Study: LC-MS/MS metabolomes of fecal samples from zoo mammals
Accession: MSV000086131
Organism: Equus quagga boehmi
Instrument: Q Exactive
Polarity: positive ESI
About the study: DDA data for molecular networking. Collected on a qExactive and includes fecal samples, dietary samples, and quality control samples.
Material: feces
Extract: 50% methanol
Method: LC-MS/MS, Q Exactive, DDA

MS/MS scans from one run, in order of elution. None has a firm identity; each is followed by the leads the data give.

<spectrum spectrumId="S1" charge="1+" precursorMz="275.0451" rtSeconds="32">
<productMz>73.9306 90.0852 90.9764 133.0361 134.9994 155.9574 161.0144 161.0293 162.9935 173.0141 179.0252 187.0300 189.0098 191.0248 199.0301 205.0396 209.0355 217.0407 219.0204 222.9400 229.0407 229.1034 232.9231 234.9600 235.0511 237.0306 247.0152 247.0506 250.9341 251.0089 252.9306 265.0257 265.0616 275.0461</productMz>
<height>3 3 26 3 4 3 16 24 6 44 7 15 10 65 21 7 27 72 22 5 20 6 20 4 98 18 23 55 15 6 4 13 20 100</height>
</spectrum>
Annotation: Probably not a sample metabolite as such: calcium adduct ion, CaC12H13NO4+.

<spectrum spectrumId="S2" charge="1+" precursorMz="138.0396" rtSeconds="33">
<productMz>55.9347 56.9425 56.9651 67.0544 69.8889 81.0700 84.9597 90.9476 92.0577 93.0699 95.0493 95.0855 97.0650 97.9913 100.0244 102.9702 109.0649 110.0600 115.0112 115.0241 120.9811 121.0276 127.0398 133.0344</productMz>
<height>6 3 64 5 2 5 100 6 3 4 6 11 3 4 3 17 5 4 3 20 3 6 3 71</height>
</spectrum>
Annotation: Unknown.

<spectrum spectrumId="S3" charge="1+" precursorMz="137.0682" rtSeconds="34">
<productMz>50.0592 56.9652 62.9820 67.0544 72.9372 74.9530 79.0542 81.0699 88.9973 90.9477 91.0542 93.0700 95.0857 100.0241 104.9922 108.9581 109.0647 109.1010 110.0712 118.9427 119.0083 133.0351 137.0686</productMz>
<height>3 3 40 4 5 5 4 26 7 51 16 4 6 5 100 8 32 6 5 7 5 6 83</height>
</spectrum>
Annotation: Unassigned.

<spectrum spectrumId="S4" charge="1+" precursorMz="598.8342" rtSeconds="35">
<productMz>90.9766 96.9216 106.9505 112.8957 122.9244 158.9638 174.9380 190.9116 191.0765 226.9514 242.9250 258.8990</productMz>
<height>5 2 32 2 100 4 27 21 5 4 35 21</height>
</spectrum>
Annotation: Likely inorganic or metal-containing ion.

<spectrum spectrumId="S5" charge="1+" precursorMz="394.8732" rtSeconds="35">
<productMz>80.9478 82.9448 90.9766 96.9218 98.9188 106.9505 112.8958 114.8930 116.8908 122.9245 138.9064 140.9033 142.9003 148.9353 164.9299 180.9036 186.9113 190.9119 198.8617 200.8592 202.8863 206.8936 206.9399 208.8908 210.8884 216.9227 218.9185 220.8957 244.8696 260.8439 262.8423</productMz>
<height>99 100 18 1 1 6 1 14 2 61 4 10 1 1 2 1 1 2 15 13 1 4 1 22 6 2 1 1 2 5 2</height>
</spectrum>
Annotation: Likely inorganic or metal-containing ion.

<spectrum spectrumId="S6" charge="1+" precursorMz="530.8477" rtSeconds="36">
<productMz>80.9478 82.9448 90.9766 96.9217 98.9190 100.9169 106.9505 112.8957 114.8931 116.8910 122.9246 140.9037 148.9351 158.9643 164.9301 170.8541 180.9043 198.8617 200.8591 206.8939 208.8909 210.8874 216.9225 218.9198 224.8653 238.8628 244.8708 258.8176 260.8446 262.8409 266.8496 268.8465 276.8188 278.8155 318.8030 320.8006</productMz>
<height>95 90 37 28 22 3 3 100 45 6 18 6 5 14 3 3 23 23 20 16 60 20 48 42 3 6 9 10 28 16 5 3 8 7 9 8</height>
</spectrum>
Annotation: Likely inorganic or metal-containing ion.

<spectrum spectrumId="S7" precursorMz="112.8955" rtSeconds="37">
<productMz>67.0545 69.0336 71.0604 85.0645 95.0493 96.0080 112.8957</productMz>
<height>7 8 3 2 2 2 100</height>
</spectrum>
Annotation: Not annotated.

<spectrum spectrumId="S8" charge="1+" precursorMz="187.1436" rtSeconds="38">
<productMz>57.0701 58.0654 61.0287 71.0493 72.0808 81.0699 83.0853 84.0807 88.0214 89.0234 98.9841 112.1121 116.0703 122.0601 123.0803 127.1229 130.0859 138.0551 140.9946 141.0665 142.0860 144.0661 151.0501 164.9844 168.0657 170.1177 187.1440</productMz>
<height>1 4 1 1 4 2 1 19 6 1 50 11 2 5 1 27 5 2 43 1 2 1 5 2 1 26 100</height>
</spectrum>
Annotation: Ion formula C9H19N2O2+; adduct and structure open. This scan alone may not settle the call.

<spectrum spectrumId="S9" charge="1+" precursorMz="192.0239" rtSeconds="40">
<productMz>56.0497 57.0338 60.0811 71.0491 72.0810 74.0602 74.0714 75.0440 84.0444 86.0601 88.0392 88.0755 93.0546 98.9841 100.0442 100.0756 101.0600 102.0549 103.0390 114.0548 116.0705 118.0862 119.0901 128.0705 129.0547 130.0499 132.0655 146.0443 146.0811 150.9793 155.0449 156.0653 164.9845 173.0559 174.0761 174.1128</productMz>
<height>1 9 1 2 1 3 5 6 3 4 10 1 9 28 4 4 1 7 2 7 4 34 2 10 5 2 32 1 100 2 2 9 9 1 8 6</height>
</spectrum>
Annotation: No confident match or formula.

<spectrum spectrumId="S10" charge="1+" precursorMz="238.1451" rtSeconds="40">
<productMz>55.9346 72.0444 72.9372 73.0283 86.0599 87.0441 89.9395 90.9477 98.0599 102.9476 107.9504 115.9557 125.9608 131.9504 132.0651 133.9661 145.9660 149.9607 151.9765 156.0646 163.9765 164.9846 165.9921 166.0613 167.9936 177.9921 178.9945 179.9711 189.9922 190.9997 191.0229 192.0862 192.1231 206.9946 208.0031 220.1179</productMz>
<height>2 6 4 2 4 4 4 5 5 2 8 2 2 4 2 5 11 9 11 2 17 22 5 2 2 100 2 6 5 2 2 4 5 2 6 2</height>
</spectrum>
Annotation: Low-mass fragments fit 98.0599 C5H8NO+, 72.0444 C3H6NO+.

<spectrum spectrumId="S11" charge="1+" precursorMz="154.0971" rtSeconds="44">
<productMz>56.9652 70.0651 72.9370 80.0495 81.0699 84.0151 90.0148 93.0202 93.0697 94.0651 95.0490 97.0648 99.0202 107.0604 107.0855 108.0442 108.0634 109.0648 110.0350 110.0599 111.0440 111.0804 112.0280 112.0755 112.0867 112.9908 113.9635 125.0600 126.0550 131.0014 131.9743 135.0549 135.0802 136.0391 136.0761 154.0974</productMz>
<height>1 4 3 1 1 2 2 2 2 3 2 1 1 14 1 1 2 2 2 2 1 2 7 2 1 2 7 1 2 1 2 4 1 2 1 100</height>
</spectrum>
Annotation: Tentative composition C7H12N3O+. This scan alone may not settle the call.

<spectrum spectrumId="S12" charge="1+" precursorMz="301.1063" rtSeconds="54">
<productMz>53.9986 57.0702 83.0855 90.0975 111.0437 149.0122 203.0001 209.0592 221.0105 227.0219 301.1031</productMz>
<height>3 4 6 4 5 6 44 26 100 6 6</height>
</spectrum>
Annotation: Low-mass fragments fit 111.0437 C6H7O2+, 83.0855 C6H11+.

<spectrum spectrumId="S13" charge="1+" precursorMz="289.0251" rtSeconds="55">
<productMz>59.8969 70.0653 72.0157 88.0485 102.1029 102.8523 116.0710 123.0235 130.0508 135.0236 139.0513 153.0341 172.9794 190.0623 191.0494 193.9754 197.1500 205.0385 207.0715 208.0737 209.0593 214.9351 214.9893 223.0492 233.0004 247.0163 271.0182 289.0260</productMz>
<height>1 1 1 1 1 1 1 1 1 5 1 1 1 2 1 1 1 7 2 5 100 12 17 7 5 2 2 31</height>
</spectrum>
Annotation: Tentative formulas, best first: C15H10ClO4+, score 0.18. Neutral losses: HPO3 to 209.0593.

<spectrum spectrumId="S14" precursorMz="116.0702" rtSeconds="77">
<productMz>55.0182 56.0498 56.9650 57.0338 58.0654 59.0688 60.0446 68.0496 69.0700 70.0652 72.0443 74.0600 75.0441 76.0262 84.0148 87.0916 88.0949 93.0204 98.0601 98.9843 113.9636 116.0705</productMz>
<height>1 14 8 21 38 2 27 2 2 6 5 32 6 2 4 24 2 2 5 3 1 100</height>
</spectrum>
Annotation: C5H10NO2+; most likely C5H9NO2 as [M+H]+. No structure assigned.
Assigned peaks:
56.0498 = C3H6N+ loss of C2H4O2
57.0338 = C3H5O+ loss of C2H5NO
58.0654 = C3H8N+ loss of C2H2O2
60.0446 = C2H6NO+ loss of C3H4O
68.0496 = C4H6N+ loss of CH4O2
70.0652 = C4H8N+ loss of CH2O2
72.0443 = C3H6NO+ loss of C2H4O
74.0600 = C3H8NO+ loss of C2H2O
75.0441 = C3H7O2+ loss of C2H3N
98.0601 = C5H8NO+ loss of H2O
116.0705 = C5H10NO2+ (precursor)

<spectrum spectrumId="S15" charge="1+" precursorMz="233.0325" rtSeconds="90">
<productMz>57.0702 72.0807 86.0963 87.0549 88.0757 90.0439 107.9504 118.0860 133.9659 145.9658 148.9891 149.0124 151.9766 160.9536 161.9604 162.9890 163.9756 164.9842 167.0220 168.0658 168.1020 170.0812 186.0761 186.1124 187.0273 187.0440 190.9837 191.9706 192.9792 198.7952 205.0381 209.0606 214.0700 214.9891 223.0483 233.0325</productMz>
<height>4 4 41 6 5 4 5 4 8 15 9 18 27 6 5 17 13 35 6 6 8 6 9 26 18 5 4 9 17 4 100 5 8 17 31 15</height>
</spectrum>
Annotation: Probably not a sample metabolite as such: iron adduct ion, FeC5H13N4O3+.
